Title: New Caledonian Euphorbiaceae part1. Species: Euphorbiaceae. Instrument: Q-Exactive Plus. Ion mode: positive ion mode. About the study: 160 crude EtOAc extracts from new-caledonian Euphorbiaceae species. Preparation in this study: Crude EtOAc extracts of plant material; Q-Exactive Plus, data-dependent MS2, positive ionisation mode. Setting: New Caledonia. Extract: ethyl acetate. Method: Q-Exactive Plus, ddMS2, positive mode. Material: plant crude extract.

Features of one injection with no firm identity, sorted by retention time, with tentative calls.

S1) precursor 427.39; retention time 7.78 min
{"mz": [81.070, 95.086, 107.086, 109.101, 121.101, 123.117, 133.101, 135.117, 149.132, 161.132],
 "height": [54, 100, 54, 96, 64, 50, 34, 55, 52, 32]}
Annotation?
By mass alone: 161.132 C12H17+, 149.132 C11H17+, 123.117 C9H15+, 109.101 C8H13+, 107.086 C8H11+, 95.086 C7H11+, 81.070 C6H9+.

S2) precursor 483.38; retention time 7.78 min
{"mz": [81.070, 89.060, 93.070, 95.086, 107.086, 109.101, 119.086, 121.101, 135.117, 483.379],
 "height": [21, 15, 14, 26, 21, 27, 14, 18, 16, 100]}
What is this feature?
By mass alone: 119.086 C9H11+, 109.101 C8H13+, 107.086 C8H11+, 95.086 C7H11+, 93.070 C7H9+, 89.060 C4H9O2+, 81.070 C6H9+. Commonly read as 89.060 (polyethylene glycol unit), though other structures fit.

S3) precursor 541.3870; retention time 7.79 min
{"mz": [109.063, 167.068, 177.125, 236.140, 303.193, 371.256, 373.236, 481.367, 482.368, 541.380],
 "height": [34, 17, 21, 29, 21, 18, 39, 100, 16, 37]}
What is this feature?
Unknown.

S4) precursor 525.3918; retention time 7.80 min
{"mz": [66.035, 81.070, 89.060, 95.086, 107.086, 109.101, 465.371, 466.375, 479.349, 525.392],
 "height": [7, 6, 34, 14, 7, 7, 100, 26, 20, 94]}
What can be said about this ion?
By mass alone: 109.101 C8H13+, 107.086 C8H11+, 95.086 C7H11+, 89.060 C4H9O2+, 81.070 C6H9+, 66.035 C4H4N+. Commonly read as 89.060 (polyethylene glycol unit), though other structures fit.

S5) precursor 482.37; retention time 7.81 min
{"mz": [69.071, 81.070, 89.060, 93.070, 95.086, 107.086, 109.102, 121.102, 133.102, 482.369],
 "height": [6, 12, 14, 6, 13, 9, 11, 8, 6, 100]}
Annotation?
By mass alone: 109.102 C8H13+, 107.086 C8H11+, 95.086 C7H11+, 93.070 C7H9+, 89.060 C4H9O2+, 81.070 C6H9+, 69.071 C5H9+. Commonly read as 89.060 (polyethylene glycol unit), though other structures fit.

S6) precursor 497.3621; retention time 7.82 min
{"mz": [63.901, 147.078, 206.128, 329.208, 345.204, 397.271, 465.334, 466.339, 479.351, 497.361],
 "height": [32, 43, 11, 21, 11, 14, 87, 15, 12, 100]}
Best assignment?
Unassigned.

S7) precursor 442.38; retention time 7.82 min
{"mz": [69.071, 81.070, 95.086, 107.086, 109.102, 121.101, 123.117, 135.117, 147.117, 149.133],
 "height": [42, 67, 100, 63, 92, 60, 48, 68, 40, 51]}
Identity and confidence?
By mass alone: 149.133 C11H17+, 123.117 C9H15+, 109.102 C8H13+, 107.086 C8H11+, 95.086 C7H11+, 81.070 C6H9+, 69.071 C5H9+.

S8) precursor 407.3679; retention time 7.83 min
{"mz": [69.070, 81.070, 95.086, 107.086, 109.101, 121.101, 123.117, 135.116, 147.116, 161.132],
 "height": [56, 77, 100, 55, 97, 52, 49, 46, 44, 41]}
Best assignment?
By mass alone: 161.132 C12H17+, 123.117 C9H15+, 109.101 C8H13+, 107.086 C8H11+, 95.086 C7H11+, 81.070 C6H9+, 69.070 C5H9+.

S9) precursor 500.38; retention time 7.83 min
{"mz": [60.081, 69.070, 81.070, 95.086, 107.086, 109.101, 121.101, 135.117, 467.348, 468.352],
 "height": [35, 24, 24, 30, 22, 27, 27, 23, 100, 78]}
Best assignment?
Ion formula probably C32H51O4+. The selected precursor is its M+1 isotope peak.

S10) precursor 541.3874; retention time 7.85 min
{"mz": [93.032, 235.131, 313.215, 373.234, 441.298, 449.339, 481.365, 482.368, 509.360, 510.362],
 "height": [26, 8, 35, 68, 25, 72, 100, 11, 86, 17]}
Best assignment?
No annotation.

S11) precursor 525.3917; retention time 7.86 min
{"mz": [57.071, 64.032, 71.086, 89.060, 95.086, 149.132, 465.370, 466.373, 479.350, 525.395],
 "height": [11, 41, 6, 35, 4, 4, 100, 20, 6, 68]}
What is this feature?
By mass alone: 89.060 C4H9O2+, 71.086 C5H11+, 57.071 C4H9+. Commonly read as 89.060 (polyethylene glycol unit), though other structures fit.

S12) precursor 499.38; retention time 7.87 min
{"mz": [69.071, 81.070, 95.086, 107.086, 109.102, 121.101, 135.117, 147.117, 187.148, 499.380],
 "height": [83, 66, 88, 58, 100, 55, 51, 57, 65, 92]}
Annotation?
By mass alone: 109.102 C8H13+, 107.086 C8H11+, 95.086 C7H11+, 81.070 C6H9+, 69.071 C5H9+.

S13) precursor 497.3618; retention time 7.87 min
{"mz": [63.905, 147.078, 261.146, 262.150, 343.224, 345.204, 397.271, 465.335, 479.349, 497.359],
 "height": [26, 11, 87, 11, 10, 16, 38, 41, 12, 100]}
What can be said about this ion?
Not annotated.

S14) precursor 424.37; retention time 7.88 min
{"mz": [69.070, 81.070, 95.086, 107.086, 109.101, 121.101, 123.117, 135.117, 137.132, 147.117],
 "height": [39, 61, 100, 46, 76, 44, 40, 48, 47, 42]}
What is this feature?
By mass alone: 137.132 C10H17+, 123.117 C9H15+, 109.101 C8H13+, 107.086 C8H11+, 95.086 C7H11+, 81.070 C6H9+, 69.070 C5H9+.

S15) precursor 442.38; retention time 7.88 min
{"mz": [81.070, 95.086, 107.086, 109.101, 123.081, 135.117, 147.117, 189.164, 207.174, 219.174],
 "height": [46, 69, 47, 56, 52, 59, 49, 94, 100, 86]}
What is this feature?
By mass alone: 123.081 C8H11O+, 109.101 C8H13+, 107.086 C8H11+, 95.086 C7H11+, 81.070 C6H9+.

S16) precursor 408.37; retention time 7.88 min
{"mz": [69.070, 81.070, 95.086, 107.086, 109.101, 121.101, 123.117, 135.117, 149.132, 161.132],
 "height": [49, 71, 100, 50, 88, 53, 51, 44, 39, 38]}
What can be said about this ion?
Ion formula probably C30H47+. The selected precursor is its M+1 isotope peak.

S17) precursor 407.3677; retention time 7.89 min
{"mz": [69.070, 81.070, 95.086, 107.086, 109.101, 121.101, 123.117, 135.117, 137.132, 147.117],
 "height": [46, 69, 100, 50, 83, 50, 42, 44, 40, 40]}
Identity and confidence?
By mass alone: 137.132 C10H17+, 123.117 C9H15+, 109.101 C8H13+, 107.086 C8H11+, 95.086 C7H11+, 81.070 C6H9+, 69.070 C5H9+.

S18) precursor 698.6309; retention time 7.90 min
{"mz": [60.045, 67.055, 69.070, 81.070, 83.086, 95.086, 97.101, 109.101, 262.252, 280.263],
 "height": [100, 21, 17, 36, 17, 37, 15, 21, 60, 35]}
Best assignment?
By mass alone: 109.101 C8H13+, 97.101 C7H13+, 95.086 C7H11+, 83.086 C6H11+, 81.070 C6H9+, 69.070 C5H9+, 67.055 C5H7+, 60.045 C2H6NO+.

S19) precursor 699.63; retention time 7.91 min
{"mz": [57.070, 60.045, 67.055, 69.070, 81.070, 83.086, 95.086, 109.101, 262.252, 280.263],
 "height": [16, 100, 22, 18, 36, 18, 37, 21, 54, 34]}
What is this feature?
By mass alone: 109.101 C8H13+, 95.086 C7H11+, 83.086 C6H11+, 81.070 C6H9+, 69.070 C5H9+, 67.055 C5H7+, 60.045 C2H6NO+, 57.070 C4H9+.

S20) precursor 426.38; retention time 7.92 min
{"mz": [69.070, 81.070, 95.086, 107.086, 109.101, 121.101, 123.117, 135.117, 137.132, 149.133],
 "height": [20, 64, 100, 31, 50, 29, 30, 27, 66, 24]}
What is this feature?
By mass alone: 149.133 C11H17+, 137.132 C10H17+, 123.117 C9H15+, 109.101 C8H13+, 107.086 C8H11+, 95.086 C7H11+, 81.070 C6H9+, 69.070 C5H9+.

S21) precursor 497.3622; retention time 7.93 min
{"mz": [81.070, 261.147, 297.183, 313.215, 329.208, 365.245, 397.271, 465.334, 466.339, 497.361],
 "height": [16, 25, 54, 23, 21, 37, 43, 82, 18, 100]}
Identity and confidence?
By mass alone: 81.070 C6H9+.

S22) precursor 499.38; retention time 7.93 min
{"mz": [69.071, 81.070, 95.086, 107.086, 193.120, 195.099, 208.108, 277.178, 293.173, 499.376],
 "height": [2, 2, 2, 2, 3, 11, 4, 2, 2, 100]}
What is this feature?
By mass alone: 107.086 C8H11+, 95.086 C7H11+, 81.070 C6H9+, 69.071 C5H9+.

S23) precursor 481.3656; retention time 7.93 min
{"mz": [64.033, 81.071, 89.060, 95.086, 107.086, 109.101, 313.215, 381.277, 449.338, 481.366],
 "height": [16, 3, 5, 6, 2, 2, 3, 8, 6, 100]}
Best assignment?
By mass alone: 109.101 C8H13+, 107.086 C8H11+, 95.086 C7H11+, 89.060 C4H9O2+, 81.071 C6H9+. Commonly read as 89.060 (polyethylene glycol unit), though other structures fit.

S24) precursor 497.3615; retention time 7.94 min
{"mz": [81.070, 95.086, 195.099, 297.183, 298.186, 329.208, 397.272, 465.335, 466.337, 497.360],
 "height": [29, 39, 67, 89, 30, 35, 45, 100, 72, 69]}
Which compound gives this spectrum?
By mass alone: 95.086 C7H11+, 81.070 C6H9+.

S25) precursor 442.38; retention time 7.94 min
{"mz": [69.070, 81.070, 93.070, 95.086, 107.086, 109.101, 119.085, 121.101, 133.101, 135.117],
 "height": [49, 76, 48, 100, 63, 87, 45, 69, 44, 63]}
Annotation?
By mass alone: 119.085 C9H11+, 109.101 C8H13+, 107.086 C8H11+, 95.086 C7H11+, 93.070 C7H9+, 81.070 C6H9+, 69.070 C5H9+.

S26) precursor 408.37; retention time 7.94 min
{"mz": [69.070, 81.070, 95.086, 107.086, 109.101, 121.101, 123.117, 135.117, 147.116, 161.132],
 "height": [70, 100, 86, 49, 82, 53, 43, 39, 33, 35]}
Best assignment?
Ion formula probably C30H47+. The selected precursor is its M+1 isotope peak.

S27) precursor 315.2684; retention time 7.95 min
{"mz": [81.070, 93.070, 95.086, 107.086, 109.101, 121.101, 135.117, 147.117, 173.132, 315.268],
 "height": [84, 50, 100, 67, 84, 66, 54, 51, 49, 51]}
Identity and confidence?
By mass alone: 173.132 C13H17+, 109.101 C8H13+, 107.086 C8H11+, 95.086 C7H11+, 93.070 C7H9+, 81.070 C6H9+.

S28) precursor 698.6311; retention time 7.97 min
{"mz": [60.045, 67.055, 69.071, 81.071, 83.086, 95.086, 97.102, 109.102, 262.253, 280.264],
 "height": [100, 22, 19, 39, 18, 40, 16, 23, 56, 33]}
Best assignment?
By mass alone: 109.102 C8H13+, 97.102 C7H13+, 95.086 C7H11+, 83.086 C6H11+, 81.071 C6H9+, 69.071 C5H9+, 67.055 C5H7+, 60.045 C2H6NO+.

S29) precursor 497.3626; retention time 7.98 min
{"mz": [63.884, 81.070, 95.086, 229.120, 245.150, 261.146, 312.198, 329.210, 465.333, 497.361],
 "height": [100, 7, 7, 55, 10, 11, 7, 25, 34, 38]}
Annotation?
By mass alone: 95.086 C7H11+, 81.070 C6H9+.

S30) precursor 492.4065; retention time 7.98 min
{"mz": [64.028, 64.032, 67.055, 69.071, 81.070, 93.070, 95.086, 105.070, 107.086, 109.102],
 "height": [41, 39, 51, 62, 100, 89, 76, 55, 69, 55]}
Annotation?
By mass alone: 109.102 C8H13+, 107.086 C8H11+, 105.070 C8H9+, 95.086 C7H11+, 93.070 C7H9+, 81.070 C6H9+, 69.071 C5H9+, 67.055 C5H7+.

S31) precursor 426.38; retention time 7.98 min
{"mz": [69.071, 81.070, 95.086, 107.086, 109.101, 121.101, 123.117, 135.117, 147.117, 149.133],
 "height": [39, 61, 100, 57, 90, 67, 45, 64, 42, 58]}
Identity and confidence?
By mass alone: 149.133 C11H17+, 123.117 C9H15+, 109.101 C8H13+, 107.086 C8H11+, 95.086 C7H11+, 81.070 C6H9+, 69.071 C5H9+.

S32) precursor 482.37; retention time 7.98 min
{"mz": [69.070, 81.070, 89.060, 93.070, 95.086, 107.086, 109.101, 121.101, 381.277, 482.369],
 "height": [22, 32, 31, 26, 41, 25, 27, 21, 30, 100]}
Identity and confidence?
By mass alone: 109.101 C8H13+, 107.086 C8H11+, 95.086 C7H11+, 93.070 C7H9+, 89.060 C4H9O2+, 81.070 C6H9+, 69.070 C5H9+. Commonly read as 89.060 (polyethylene glycol unit), though other structures fit.

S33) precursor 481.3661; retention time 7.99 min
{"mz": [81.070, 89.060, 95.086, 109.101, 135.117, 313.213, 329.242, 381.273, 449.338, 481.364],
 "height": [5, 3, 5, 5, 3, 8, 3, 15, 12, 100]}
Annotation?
By mass alone: 109.101 C8H13+, 95.086 C7H11+, 89.060 C4H9O2+, 81.070 C6H9+. Commonly read as 89.060 (polyethylene glycol unit), though other structures fit.

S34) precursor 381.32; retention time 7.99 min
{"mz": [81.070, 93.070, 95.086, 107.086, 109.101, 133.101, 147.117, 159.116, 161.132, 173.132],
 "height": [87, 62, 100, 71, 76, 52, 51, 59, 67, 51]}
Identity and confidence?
By mass alone: 173.132 C13H17+, 161.132 C12H17+, 159.116 C12H15+, 109.101 C8H13+, 107.086 C8H11+, 95.086 C7H11+, 93.070 C7H9+, 81.070 C6H9+.
